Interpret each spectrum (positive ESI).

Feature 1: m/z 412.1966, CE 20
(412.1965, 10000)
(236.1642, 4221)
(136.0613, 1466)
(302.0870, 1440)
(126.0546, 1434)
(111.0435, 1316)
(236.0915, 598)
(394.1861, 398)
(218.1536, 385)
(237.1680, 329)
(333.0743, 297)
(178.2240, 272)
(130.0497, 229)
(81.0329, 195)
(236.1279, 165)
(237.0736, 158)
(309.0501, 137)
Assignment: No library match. No formula scored well. Neutral losses: C6H8O6 to 236.1642. Small ions: 130.0497 C5H8NO3+.

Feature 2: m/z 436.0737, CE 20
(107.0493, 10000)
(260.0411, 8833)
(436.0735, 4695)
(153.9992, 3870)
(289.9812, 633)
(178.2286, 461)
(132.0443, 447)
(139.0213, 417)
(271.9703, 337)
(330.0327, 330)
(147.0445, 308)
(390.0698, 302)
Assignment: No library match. No formula scored well. Neutral losses: C6H8O6 to 260.0411. Small ions: 107.0493 C7H7O+.

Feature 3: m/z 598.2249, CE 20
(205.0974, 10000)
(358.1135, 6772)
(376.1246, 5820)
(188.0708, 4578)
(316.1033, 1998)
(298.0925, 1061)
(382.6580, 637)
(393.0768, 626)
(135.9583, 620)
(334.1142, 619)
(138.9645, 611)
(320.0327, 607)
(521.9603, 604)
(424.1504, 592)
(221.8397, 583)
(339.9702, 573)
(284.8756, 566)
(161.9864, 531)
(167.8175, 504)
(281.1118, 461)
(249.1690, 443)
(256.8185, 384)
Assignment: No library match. Ranked ion formulas (unconfirmed): C26H36N3O13+ 0.18.

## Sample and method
Species named by the depositors: Homo sapiens
Data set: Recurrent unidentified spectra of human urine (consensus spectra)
